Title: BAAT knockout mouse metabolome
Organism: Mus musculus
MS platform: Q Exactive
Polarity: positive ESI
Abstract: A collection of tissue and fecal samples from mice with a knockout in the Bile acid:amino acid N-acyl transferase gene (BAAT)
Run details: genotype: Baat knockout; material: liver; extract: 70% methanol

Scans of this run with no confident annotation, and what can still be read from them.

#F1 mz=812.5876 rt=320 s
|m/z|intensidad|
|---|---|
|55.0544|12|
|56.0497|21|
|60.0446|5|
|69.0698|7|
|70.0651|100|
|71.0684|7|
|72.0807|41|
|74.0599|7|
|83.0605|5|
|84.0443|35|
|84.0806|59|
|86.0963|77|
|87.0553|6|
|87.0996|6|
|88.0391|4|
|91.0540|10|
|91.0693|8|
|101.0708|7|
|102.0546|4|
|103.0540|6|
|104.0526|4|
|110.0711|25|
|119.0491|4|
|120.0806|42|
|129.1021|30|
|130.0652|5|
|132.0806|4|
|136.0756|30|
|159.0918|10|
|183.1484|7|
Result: Low-mass fragments fit 159.0918 C10H11N2+, 136.0756 C8H10NO+, 130.0652 C9H8N+, 129.1021 C6H13N2O+, 120.0806 C8H10N+, 110.0711 C5H8N3+, 103.0540 C8H7+, 101.0708 C4H9N2O+, 91.0540 C7H7+, 87.0553 C3H7N2O+, 86.0963 C5H12N+, 84.0806 C5H10N+, 84.0443 C4H6NO+, 83.0605 C4H7N2+, 74.0599 C3H8NO+, 72.0807 C4H10N+, 70.0651 C4H8N+, 69.0698 C5H9+, 60.0446 C2H6NO+, 56.0497 C3H6N+, 55.0544 C4H7+. Commonly read as 136.0756 (tyrosine immonium), 120.0806 (phenylalanine immonium), 110.0711 (histidine immonium), though other structures fit.

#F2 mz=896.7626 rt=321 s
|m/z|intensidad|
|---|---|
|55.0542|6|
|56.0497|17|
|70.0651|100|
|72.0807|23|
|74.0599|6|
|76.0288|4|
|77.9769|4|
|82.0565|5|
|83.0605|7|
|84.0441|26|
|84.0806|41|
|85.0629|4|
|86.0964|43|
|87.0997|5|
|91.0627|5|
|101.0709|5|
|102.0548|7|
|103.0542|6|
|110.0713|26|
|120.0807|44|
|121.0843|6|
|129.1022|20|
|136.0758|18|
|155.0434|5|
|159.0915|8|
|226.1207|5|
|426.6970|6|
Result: Low-mass fragments fit 159.0915 C10H11N2+, 136.0758 C8H10NO+, 129.1022 C6H13N2O+, 120.0807 C8H10N+, 110.0713 C5H8N3+, 103.0542 C8H7+, 102.0548 C4H8NO2+, 101.0709 C4H9N2O+, 86.0964 C5H12N+, 84.0806 C5H10N+, 84.0441 C4H6NO+, 83.0605 C4H7N2+, 74.0599 C3H8NO+, 72.0807 C4H10N+, 70.0651 C4H8N+, 56.0497 C3H6N+, 55.0542 C4H7+. Commonly read as 136.0758 (tyrosine immonium), 120.0807 (phenylalanine immonium), 110.0713 (histidine immonium), though other structures fit.

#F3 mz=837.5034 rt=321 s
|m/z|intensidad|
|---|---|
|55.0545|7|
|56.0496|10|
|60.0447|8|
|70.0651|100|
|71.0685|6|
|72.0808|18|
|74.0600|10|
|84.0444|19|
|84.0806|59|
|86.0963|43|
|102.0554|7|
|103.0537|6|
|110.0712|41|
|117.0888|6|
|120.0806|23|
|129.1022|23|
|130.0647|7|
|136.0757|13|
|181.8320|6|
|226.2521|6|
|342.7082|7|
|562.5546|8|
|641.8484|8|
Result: Low-mass fragments fit 136.0757 C8H10NO+, 130.0647 C9H8N+, 129.1022 C6H13N2O+, 120.0806 C8H10N+, 110.0712 C5H8N3+, 103.0537 C8H7+, 102.0554 C4H8NO2+, 86.0963 C5H12N+, 84.0806 C5H10N+, 84.0444 C4H6NO+, 74.0600 C3H8NO+, 72.0808 C4H10N+, 70.0651 C4H8N+, 60.0447 C2H6NO+, 56.0496 C3H6N+, 55.0545 C4H7+. Commonly read as 120.0806 (phenylalanine immonium), 110.0712 (histidine immonium), 86.0963 (leucine or isoleucine immonium), though other structures fit.

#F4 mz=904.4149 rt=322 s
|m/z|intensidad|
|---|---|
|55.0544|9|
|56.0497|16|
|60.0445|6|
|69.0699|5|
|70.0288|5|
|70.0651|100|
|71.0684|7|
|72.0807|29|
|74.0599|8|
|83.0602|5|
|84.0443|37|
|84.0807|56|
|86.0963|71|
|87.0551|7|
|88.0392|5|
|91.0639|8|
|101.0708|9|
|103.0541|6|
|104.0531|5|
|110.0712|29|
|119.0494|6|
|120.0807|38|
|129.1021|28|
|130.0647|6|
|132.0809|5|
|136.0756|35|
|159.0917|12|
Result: Low-mass fragments fit 159.0917 C10H11N2+, 136.0756 C8H10NO+, 132.0809 C9H10N+, 130.0647 C9H8N+, 129.1021 C6H13N2O+, 120.0807 C8H10N+, 110.0712 C5H8N3+, 103.0541 C8H7+, 101.0708 C4H9N2O+, 87.0551 C3H7N2O+, 86.0963 C5H12N+, 84.0807 C5H10N+, 84.0443 C4H6NO+, 74.0599 C3H8NO+, 72.0807 C4H10N+, 70.0651 C4H8N+, 70.0288 C3H4NO+, 69.0699 C5H9+, 60.0445 C2H6NO+, 56.0497 C3H6N+, 55.0544 C4H7+. Commonly read as 136.0756 (tyrosine immonium), 120.0807 (phenylalanine immonium), 110.0712 (histidine immonium), though other structures fit.

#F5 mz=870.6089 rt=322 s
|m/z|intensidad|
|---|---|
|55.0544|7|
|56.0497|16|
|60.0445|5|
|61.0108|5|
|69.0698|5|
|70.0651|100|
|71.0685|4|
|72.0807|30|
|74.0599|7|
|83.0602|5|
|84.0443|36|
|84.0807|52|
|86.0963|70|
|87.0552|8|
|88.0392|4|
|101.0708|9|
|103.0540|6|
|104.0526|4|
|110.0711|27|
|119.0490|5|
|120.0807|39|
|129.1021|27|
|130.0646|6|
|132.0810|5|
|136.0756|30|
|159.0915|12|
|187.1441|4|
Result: Low-mass fragments fit 159.0915 C10H11N2+, 136.0756 C8H10NO+, 130.0646 C9H8N+, 129.1021 C6H13N2O+, 120.0807 C8H10N+, 110.0711 C5H8N3+, 103.0540 C8H7+, 101.0708 C4H9N2O+, 87.0552 C3H7N2O+, 86.0963 C5H12N+, 84.0807 C5H10N+, 84.0443 C4H6NO+, 74.0599 C3H8NO+, 72.0807 C4H10N+, 70.0651 C4H8N+, 69.0698 C5H9+, 60.0445 C2H6NO+, 56.0497 C3H6N+, 55.0544 C4H7+. Commonly read as 136.0756 (tyrosine immonium), 120.0807 (phenylalanine immonium), 110.0711 (histidine immonium), though other structures fit.

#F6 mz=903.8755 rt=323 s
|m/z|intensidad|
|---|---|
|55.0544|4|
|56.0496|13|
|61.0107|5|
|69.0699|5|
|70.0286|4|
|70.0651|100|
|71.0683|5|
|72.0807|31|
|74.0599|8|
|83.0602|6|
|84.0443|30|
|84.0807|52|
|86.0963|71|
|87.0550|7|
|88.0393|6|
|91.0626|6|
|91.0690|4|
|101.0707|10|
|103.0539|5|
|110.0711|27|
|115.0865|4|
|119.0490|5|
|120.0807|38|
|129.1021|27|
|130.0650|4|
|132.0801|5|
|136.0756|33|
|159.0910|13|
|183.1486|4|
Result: Low-mass fragments fit 159.0910 C10H11N2+, 136.0756 C8H10NO+, 129.1021 C6H13N2O+, 120.0807 C8H10N+, 110.0711 C5H8N3+, 101.0707 C4H9N2O+, 88.0393 C3H6NO2+, 87.0550 C3H7N2O+, 86.0963 C5H12N+, 84.0807 C5H10N+, 84.0443 C4H6NO+, 83.0602 C4H7N2+, 74.0599 C3H8NO+, 72.0807 C4H10N+, 70.0651 C4H8N+, 69.0699 C5H9+, 56.0496 C3H6N+. Commonly read as 136.0756 (tyrosine immonium), 120.0807 (phenylalanine immonium), 110.0711 (histidine immonium), though other structures fit.

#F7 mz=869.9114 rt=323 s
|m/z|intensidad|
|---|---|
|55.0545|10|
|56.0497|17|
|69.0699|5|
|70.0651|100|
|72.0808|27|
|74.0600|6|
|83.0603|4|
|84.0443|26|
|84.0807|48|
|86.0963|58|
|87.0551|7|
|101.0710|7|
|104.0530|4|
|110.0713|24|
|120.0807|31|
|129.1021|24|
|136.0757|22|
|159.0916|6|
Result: Low-mass fragments fit 159.0916 C10H11N2+, 136.0757 C8H10NO+, 129.1021 C6H13N2O+, 120.0807 C8H10N+, 110.0713 C5H8N3+, 101.0710 C4H9N2O+, 87.0551 C3H7N2O+, 86.0963 C5H12N+, 84.0807 C5H10N+, 84.0443 C4H6NO+, 74.0600 C3H8NO+, 72.0808 C4H10N+, 70.0651 C4H8N+, 56.0497 C3H6N+, 55.0545 C4H7+. Commonly read as 136.0757 (tyrosine immonium), 120.0807 (phenylalanine immonium), 110.0713 (histidine immonium), though other structures fit.

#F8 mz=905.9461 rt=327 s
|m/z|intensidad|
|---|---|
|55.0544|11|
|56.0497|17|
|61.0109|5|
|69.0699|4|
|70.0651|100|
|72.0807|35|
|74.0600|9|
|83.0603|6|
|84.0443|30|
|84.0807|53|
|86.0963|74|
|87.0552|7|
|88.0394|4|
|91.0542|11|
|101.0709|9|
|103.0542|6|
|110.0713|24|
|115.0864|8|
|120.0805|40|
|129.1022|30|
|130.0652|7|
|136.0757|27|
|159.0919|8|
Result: Low-mass fragments fit 159.0919 C10H11N2+, 136.0757 C8H10NO+, 130.0652 C9H8N+, 129.1022 C6H13N2O+, 120.0805 C8H10N+, 115.0864 C5H11N2O+, 110.0713 C5H8N3+, 103.0542 C8H7+, 101.0709 C4H9N2O+, 91.0542 C7H7+, 87.0552 C3H7N2O+, 86.0963 C5H12N+, 84.0807 C5H10N+, 84.0443 C4H6NO+, 83.0603 C4H7N2+, 74.0600 C3H8NO+, 72.0807 C4H10N+, 70.0651 C4H8N+, 56.0497 C3H6N+, 55.0544 C4H7+. Commonly read as 136.0757 (tyrosine immonium), 120.0805 (phenylalanine immonium), 110.0713 (histidine immonium), though other structures fit.

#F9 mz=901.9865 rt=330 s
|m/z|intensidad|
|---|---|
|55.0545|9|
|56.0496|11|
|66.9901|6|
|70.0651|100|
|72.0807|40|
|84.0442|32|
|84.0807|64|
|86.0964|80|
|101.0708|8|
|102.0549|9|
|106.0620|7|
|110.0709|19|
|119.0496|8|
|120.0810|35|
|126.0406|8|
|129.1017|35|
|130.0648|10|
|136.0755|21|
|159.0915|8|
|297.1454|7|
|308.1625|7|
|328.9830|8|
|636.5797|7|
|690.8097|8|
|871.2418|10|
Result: Low-mass fragments fit 159.0915 C10H11N2+, 136.0755 C8H10NO+, 130.0648 C9H8N+, 129.1017 C6H13N2O+, 120.0810 C8H10N+, 110.0709 C5H8N3+, 102.0549 C4H8NO2+, 101.0708 C4H9N2O+, 86.0964 C5H12N+, 84.0807 C5H10N+, 84.0442 C4H6NO+, 72.0807 C4H10N+, 70.0651 C4H8N+, 56.0496 C3H6N+, 55.0545 C4H7+. Commonly read as 136.0755 (tyrosine immonium), 120.0810 (phenylalanine immonium), 110.0709 (histidine immonium), though other structures fit.

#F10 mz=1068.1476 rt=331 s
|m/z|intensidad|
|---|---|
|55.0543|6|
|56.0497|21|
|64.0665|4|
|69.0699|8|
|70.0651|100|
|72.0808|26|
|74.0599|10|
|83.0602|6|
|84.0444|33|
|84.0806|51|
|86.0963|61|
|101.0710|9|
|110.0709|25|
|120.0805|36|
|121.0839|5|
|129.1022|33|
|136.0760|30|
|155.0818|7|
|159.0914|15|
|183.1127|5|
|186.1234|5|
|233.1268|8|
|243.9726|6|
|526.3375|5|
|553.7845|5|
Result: Low-mass fragments fit 159.0914 C10H11N2+, 155.0818 C7H11N2O2+, 136.0760 C8H10NO+, 129.1022 C6H13N2O+, 120.0805 C8H10N+, 110.0709 C5H8N3+, 101.0710 C4H9N2O+, 86.0963 C5H12N+, 84.0806 C5H10N+, 84.0444 C4H6NO+, 83.0602 C4H7N2+, 74.0599 C3H8NO+, 72.0808 C4H10N+, 70.0651 C4H8N+, 69.0699 C5H9+, 56.0497 C3H6N+, 55.0543 C4H7+. Commonly read as 136.0760 (tyrosine immonium), 120.0805 (phenylalanine immonium), 110.0709 (histidine immonium), though other structures fit.

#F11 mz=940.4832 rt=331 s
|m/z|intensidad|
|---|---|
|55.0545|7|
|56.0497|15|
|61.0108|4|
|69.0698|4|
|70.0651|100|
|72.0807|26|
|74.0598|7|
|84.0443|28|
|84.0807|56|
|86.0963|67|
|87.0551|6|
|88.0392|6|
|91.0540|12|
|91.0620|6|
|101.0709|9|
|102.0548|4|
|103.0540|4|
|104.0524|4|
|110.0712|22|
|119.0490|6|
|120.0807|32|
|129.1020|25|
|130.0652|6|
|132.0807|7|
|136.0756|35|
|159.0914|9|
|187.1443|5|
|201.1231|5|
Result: Low-mass fragments fit 159.0914 C10H11N2+, 136.0756 C8H10NO+, 132.0807 C9H10N+, 130.0652 C9H8N+, 129.1020 C6H13N2O+, 120.0807 C8H10N+, 110.0712 C5H8N3+, 101.0709 C4H9N2O+, 91.0540 C7H7+, 88.0392 C3H6NO2+, 87.0551 C3H7N2O+, 86.0963 C5H12N+, 84.0807 C5H10N+, 84.0443 C4H6NO+, 74.0598 C3H8NO+, 72.0807 C4H10N+, 70.0651 C4H8N+, 56.0497 C3H6N+, 55.0545 C4H7+. Commonly read as 136.0756 (tyrosine immonium), 120.0807 (phenylalanine immonium), 110.0712 (histidine immonium), though other structures fit.

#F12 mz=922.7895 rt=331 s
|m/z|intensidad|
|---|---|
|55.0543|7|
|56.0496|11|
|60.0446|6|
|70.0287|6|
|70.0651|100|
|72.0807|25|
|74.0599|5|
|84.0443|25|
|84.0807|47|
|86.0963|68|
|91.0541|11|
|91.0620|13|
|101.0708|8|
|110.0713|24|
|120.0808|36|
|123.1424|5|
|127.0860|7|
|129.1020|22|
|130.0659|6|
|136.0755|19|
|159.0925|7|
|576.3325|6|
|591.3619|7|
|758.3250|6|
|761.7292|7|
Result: Low-mass fragments fit 136.0755 C8H10NO+, 129.1020 C6H13N2O+, 120.0808 C8H10N+, 110.0713 C5H8N3+, 101.0708 C4H9N2O+, 91.0541 C7H7+, 86.0963 C5H12N+, 84.0807 C5H10N+, 84.0443 C4H6NO+, 74.0599 C3H8NO+, 72.0807 C4H10N+, 70.0651 C4H8N+, 70.0287 C3H4NO+, 60.0446 C2H6NO+, 56.0496 C3H6N+, 55.0543 C4H7+. Commonly read as 136.0755 (tyrosine immonium), 120.0808 (phenylalanine immonium), 110.0713 (histidine immonium), though other structures fit.

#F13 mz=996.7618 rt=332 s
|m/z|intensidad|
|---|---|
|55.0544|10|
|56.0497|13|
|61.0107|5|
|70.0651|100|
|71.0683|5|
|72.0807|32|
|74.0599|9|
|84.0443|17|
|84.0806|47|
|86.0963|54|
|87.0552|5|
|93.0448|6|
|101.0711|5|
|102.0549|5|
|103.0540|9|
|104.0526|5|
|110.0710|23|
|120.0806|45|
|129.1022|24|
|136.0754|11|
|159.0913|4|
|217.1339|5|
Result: Low-mass fragments fit 136.0754 C8H10NO+, 129.1022 C6H13N2O+, 120.0806 C8H10N+, 110.0710 C5H8N3+, 103.0540 C8H7+, 102.0549 C4H8NO2+, 93.0448 C5H5N2+, 86.0963 C5H12N+, 84.0806 C5H10N+, 84.0443 C4H6NO+, 74.0599 C3H8NO+, 72.0807 C4H10N+, 70.0651 C4H8N+, 56.0497 C3H6N+, 55.0544 C4H7+. Commonly read as 120.0806 (phenylalanine immonium), 110.0710 (histidine immonium), 86.0963 (leucine or isoleucine immonium), though other structures fit.

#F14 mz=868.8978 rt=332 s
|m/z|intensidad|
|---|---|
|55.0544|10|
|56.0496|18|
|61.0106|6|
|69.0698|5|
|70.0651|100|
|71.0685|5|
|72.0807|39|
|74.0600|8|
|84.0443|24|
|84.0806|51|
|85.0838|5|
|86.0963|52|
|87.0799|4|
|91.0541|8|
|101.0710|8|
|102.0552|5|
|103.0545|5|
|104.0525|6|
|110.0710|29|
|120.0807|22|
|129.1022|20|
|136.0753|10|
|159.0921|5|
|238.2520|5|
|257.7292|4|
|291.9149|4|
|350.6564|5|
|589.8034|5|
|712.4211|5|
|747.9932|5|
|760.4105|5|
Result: Low-mass fragments fit 159.0921 C10H11N2+, 136.0753 C8H10NO+, 129.1022 C6H13N2O+, 120.0807 C8H10N+, 110.0710 C5H8N3+, 102.0552 C4H8NO2+, 101.0710 C4H9N2O+, 91.0541 C7H7+, 86.0963 C5H12N+, 84.0806 C5H10N+, 84.0443 C4H6NO+, 74.0600 C3H8NO+, 72.0807 C4H10N+, 70.0651 C4H8N+, 56.0496 C3H6N+, 55.0544 C4H7+. Commonly read as 120.0807 (phenylalanine immonium), 110.0710 (histidine immonium), 86.0963 (leucine or isoleucine immonium), though other structures fit.

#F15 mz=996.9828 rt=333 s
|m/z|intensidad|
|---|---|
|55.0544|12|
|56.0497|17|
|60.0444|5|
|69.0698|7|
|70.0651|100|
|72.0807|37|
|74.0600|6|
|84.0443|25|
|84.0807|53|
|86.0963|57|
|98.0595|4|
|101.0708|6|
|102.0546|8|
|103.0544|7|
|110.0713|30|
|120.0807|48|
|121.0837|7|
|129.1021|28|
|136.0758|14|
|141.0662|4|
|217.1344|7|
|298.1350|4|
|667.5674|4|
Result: Low-mass fragments fit 136.0758 C8H10NO+, 129.1021 C6H13N2O+, 120.0807 C8H10N+, 110.0713 C5H8N3+, 103.0544 C8H7+, 102.0546 C4H8NO2+, 101.0708 C4H9N2O+, 86.0963 C5H12N+, 84.0807 C5H10N+, 84.0443 C4H6NO+, 74.0600 C3H8NO+, 72.0807 C4H10N+, 70.0651 C4H8N+, 69.0698 C5H9+, 60.0444 C2H6NO+, 56.0497 C3H6N+, 55.0544 C4H7+. Commonly read as 120.0807 (phenylalanine immonium), 110.0713 (histidine immonium), 86.0963 (leucine or isoleucine immonium), though other structures fit.
